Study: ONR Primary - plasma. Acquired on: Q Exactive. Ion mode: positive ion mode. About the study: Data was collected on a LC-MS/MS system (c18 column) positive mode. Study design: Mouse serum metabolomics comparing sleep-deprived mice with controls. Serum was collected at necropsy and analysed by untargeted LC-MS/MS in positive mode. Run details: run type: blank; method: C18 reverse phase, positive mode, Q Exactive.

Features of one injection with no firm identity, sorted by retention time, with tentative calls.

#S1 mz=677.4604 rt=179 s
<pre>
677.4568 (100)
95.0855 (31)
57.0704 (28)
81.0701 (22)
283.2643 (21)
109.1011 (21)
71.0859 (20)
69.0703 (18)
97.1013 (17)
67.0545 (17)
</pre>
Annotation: Ion formula probably C37H66NaO9+.
Fragment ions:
- 677.4568 precursor
- 283.2643 C18H35O2+
- 109.1011 C8H13+
- 97.1013 C7H13+
- 95.0855 C7H11+
- 81.0701 C6H9+
- 71.0859 C5H11+
- 69.0703 C5H9+
- 67.0545 C5H7+
- 57.0704 C4H9+

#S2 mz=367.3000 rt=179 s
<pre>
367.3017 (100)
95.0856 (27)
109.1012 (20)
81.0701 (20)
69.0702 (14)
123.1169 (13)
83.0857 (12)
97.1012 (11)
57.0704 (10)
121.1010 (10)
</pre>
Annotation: Formula candidates: C26H39O+, score 0.79. Under C26H39O+: peaks explained: 123.1169 C9H15+, 121.1010 C9H13+, 109.1012 C8H13+, 97.1012 C7H13+, 95.0856 C7H11+, 83.0857 C6H11+, 81.0701 C6H9+, 69.0702 C5H9+, 57.0704 C4H9+. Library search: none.

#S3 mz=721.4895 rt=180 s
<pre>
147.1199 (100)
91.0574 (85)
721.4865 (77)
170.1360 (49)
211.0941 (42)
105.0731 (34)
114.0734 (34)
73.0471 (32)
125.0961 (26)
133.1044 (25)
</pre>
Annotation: Low-mass fragments fit 125.0961 C8H13O+. No confident formula. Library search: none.

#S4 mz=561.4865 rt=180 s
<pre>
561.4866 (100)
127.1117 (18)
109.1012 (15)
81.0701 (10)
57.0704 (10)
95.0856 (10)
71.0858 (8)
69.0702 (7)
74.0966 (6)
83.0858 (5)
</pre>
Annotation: Low-mass fragments fit 127.1117 C8H15O+, 109.1012 C8H13+, 95.0856 C7H11+, 83.0858 C6H11+, 81.0701 C6H9+, 74.0966 C4H12N+, 71.0858 C5H11+, 69.0702 C5H9+, 57.0704 C4H9+. No confident formula. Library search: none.

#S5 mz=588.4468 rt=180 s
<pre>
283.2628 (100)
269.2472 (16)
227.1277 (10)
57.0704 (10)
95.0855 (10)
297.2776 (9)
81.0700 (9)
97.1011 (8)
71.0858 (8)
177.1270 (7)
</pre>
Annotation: Ion formula probably C32H62NO8+.
Fragment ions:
- 283.2628 C18H35O2+
- 269.2472 C17H33O2+
- 227.1277 C12H19O4+
- 177.1270 C12H17O+
- 97.1011 C7H13+
- 95.0855 C7H11+
- 81.0700 C6H9+
- 71.0858 C5H11+
- 57.0704 C4H9+

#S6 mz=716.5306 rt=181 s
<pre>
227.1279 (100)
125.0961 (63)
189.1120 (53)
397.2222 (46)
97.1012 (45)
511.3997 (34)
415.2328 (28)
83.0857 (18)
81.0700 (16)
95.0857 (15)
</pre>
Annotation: Ion formula probably C39H74NO10+.
Fragment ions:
- 511.3997 C30H55O6+
- 415.2328 C21H35O8+
- 227.1279 C12H19O4+
- 189.1120 C9H17O4+
- 125.0961 C8H13O+
- 97.1012 C7H13+
- 95.0857 C7H11+
- 83.0857 C6H11+
- 81.0700 C6H9+

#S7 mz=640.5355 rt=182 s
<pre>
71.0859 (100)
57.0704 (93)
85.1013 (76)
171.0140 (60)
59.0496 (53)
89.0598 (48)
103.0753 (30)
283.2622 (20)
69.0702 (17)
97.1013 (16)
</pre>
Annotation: Ion C34H74NO9+, likely [M+NH4]+ of C34H70O9; structure open. Likely class: Organooxygen compounds.
Fragment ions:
- 171.0140 C3H7O8+
- 103.0753 C5H11O2+
- 97.1013 C7H13+
- 85.1013 C6H13+
- 71.0859 C5H11+
- 69.0702 C5H9+
- 59.0496 C3H7O+
- 57.0704 C4H9+
Possible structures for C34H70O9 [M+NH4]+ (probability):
- CCCCCCCCCCCCCOCC(C)OCC(C)OCC(C)OCC(C)OCC(C)OCCOCCOCCO (22%)
- CCCCCCCCCCCCOCC(C)OCC(C)OCC(C)OCC(C)OCC(C)OCC(C)OCCOCCO (6%)
- CCCCCCCCCCCCCCOCC(C)OCC(C)OCC(C)OCC(C)OCCOCCOCCOCCO (4%)
- not listed (68%)

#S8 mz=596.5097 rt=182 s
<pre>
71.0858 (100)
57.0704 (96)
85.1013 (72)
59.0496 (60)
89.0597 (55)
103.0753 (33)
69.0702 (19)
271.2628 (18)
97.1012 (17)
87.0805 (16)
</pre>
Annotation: [M+NH4]+ of C32H66O8; a weak lead is CCCCCCCCCCCCCOCC(C)OCC(C)OCC(C)OCC(C)OCC(C)OCCOCCO or something close to it. Likely class: Organooxygen compounds.
Fragment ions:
- 271.2628 C17H35O2+
- 103.0753 C5H11O2+
- 97.1012 C7H13+
- 87.0805 C5H11O+
- 85.1013 C6H13+
- 71.0858 C5H11+
- 69.0702 C5H9+
- 59.0496 C3H7O+
- 57.0704 C4H9+
Possible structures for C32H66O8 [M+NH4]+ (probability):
- CCCCCCCCCCCCCOCC(C)OCC(C)OCC(C)OCC(C)OCC(C)OCCOCCO (25%)
- CCCCCCCCCCCCCCOCC(C)OCC(C)OCC(C)OCC(C)OCCOCCOCCO (3%)
- not listed (72%)

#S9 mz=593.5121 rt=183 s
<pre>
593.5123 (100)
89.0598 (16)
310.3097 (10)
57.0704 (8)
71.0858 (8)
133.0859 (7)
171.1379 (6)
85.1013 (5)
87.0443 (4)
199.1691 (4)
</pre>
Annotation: Low-mass fragments fit 171.1379 C10H19O2+, 133.0859 C6H13O3+, 89.0598 C4H9O2+, 87.0443 C4H7O2+, 85.1013 C6H13+, 71.0858 C5H11+, 57.0704 C4H9+. Often a marker: 133.0859 (polyethylene glycol unit), 89.0598 (polyethylene glycol unit); isomers are possible. No confident formula. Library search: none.

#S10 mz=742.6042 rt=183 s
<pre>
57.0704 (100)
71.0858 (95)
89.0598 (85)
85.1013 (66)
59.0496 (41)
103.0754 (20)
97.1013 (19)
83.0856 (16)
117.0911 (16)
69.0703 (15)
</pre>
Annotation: Ion C39H84NO11+, likely [M+NH4]+ of C39H80O11; structure open. Likely class: Organooxygen compounds.
Fragment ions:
- 117.0911 C6H13O2+
- 103.0754 C5H11O2+
- 97.1013 C7H13+
- 85.1013 C6H13+
- 83.0856 C6H11+
- 71.0858 C5H11+
- 69.0703 C5H9+
- 59.0496 C3H7O+
- 57.0704 C4H9+
Possible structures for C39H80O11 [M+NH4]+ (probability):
- CCCCCCCCCCCCOCCOCCOCCOCCOCCOCCOCCOCCOCCOCCOCCCCCCC (5%)
- CCCCCCCCCCCCOCCOCCOCCOCC(C)OCC(C)OCC(C)OCC(C)OCC(C)OCC(C)OCC(C)O (in silico) (5%)
- CCCCCCCCCCCCOCC(C)OCC(C)OCC(C)OCC(C)OCC(C)OCC(C)OCC(C)OCCOCCOCCO (in silico) (3%)
- not listed (87%)

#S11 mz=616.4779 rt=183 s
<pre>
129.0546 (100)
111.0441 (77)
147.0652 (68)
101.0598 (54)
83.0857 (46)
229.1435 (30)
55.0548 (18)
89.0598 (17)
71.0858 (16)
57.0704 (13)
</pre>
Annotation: Formula candidates: C34H66NO8+, score 0.88. Under C34H66NO8+: peaks explained: 229.1435 C12H21O4+, 147.0652 C6H11O4+, 129.0546 C6H9O3+, 111.0441 C6H7O2+, 101.0598 C5H9O2+, 83.0857 C6H11+, 71.0858 C5H11+, 57.0704 C4H9+, 55.0548 C4H7+. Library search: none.

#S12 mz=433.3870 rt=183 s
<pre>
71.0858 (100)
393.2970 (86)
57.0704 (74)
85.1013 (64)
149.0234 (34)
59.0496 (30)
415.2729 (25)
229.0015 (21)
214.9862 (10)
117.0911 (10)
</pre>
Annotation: Ion C25H53O5+, likely [M+H]+ of C25H52O5; structure open. Likely class: Organooxygen compounds.
Fragment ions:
- 117.0911 C6H13O2+
- 85.1013 C6H13+
- 71.0858 C5H11+
- 59.0496 C3H7O+
- 57.0704 C4H9+
Possible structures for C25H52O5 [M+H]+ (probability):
- CCCCCCCCCCCCCOCC(C)OCC(C)OCC(C)OCC(C)O (in silico) (16%)
- not listed (84%)

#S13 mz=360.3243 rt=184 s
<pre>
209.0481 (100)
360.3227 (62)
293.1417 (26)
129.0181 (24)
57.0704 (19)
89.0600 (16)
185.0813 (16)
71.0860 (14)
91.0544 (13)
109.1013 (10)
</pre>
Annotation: Ion formula probably C22H43NNaO+. Another ion of the same compound would help confirm this.

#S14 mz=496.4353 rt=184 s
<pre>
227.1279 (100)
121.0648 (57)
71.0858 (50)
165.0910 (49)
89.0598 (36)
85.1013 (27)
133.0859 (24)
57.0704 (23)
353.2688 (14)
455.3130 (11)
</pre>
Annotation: Ion formula probably C30H58NO4+. Another ion of the same compound would help confirm this.
Fragment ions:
- 353.2688 C21H37O4+
- 227.1279 C12H19O4+
- 165.0910 C10H13O2+
- 121.0648 C8H9O+
- 85.1013 C6H13+
- 71.0858 C5H11+
- 57.0704 C4H9+

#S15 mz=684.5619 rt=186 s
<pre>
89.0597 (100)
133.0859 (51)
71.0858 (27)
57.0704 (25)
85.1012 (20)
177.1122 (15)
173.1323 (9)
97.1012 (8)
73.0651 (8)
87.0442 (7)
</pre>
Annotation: [M+NH4]+ of C36H74O10; a weak lead is CCCCCCCCCCCCCCCCCCOCCOCCOCCOCCOCCOCCOCCOCCOCCO or something close to it. Likely class: Organooxygen compounds.
Fragment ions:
- 173.1323 C13H17+
- 97.1012 C7H13+
- 87.0442 C4H7O2+
- 85.1012 C6H13+
- 73.0651 C4H9O+
- 71.0858 C5H11+
- 57.0704 C4H9+
Possible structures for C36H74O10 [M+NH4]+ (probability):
- CCCCCCCCCCCCCCCCCCOCCOCCOCCOCCOCCOCCOCCOCCOCCO (55%)
- not listed (45%)
